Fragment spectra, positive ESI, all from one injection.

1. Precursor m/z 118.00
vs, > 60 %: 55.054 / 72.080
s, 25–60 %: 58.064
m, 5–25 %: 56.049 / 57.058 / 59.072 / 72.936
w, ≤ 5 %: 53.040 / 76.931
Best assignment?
Reads as inorganic or metal-containing ion. A better scan would help confirm this. Retention time: 97 s.

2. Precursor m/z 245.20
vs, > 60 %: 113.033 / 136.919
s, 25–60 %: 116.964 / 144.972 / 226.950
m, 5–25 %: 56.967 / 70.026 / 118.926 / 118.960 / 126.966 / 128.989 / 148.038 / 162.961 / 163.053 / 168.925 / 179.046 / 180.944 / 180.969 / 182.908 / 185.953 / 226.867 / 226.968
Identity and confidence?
Reads as inorganic or metal-containing ion. A better scan would help confirm this. Retention time: 97 s.

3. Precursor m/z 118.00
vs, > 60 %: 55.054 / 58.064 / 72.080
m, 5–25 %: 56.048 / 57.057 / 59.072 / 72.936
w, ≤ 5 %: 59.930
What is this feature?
Reads as inorganic or metal-containing ion. A better scan would help confirm this. Retention time: 99 s.

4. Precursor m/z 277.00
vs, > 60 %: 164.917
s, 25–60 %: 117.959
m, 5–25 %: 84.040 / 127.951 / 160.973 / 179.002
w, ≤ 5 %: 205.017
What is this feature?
Reads as inorganic or metal-containing ion. A better scan would help confirm this. Retention time: 97 s.

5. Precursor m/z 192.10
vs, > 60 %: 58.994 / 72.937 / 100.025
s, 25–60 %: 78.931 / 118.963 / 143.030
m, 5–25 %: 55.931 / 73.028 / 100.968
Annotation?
Reads as inorganic or metal-containing ion. A better scan would help confirm this. Retention time: 98 s.

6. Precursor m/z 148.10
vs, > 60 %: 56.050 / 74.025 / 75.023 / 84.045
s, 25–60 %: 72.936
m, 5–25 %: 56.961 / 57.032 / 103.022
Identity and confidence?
Reads as inorganic or metal-containing ion. A better scan would help confirm this. Retention time: 98 s.

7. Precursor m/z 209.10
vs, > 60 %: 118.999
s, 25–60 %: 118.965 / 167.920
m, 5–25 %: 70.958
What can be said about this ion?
Reads as inorganic or metal-containing ion. A better scan would help confirm this. Retention time: 97 s.

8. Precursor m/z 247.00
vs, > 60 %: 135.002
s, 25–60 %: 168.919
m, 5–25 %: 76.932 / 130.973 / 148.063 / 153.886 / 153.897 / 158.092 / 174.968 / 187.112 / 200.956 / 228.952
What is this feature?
Reads as inorganic or metal-containing ion. A better scan would help confirm this. Retention time: 97 s.

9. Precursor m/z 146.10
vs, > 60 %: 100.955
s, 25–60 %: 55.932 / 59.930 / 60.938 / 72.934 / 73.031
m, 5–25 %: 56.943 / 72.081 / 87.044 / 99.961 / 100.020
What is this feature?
Reads as inorganic or metal-containing ion. Retention time: 99 s.

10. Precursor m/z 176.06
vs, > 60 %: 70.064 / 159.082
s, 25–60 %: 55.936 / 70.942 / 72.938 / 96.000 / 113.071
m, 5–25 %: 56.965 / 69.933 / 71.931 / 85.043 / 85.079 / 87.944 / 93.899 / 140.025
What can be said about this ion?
Reads as inorganic or metal-containing ion. A better scan would help confirm this. Retention time: 98 s.

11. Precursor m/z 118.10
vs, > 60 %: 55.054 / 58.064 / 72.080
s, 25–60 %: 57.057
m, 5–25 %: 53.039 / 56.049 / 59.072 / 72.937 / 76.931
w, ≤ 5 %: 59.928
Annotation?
Not annotated. Retention time: 98 s.

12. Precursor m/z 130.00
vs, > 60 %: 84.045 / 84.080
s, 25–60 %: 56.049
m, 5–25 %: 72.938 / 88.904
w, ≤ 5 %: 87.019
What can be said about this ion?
Reads as inorganic or metal-containing ion. A better scan would help confirm this. Retention time: 97 s.

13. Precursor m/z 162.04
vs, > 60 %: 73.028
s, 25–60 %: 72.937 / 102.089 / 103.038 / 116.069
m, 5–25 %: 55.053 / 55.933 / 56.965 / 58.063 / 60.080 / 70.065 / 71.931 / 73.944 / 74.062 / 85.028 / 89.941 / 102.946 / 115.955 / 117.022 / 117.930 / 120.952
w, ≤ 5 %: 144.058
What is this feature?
No annotation. Retention time: 98 s.

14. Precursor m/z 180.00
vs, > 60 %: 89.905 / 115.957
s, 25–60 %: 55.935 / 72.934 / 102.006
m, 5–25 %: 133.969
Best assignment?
Reads as inorganic or metal-containing ion. Retention time: 97 s.

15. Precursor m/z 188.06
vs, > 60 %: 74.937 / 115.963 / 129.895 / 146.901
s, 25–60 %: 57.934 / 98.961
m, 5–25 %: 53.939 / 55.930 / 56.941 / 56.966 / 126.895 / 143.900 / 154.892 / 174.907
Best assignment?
Reads as inorganic or metal-containing ion. Retention time: 98 s.

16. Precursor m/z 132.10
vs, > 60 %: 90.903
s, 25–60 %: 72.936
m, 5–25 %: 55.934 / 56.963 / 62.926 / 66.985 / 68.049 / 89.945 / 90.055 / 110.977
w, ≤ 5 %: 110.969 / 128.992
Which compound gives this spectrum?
No confident match or formula. Retention time: 99 s.

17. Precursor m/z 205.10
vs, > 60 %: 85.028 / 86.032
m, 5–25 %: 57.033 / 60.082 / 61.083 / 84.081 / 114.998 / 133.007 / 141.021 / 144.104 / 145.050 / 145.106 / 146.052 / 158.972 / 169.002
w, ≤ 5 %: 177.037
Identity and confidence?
Reads as inorganic or metal-containing ion. A better scan would help confirm this. Retention time: 97 s.

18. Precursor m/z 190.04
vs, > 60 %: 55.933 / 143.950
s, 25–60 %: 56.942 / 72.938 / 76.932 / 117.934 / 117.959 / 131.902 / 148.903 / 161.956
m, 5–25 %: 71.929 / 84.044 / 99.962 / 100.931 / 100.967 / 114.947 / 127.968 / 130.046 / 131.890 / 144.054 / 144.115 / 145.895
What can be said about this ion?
Reads as inorganic or metal-containing ion. A better scan would help confirm this. Retention time: 98 s.

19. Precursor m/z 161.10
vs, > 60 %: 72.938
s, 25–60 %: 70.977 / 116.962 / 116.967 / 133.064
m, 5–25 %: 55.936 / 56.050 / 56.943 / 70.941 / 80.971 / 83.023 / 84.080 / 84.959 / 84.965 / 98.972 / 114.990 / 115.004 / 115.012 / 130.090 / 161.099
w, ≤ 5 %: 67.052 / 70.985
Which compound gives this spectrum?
Reads as inorganic or metal-containing ion. A better scan would help confirm this. Retention time: 99 s.

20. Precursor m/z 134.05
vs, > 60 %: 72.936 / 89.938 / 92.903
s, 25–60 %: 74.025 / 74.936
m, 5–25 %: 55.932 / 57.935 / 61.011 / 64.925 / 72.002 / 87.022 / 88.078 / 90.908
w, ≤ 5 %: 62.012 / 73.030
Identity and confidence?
Reads as inorganic or metal-containing ion. Retention time: 98 s.

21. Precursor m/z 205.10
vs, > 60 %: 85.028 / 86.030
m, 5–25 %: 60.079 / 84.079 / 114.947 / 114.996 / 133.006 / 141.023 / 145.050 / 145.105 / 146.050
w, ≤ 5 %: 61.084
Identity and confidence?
Reads as inorganic or metal-containing ion. A better scan would help confirm this. Retention time: 99 s.

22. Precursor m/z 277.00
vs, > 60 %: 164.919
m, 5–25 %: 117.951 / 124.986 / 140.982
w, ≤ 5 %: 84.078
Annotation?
Reads as inorganic or metal-containing ion. A better scan would help confirm this. The spectrum may be mixed. Retention time: 99 s.

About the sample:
Organism: Mus musculus
Acquired on: ABI Sciex 5600 TripleTOF
Treatment: PCB126
Material: serum
Genotype: wild type
Sample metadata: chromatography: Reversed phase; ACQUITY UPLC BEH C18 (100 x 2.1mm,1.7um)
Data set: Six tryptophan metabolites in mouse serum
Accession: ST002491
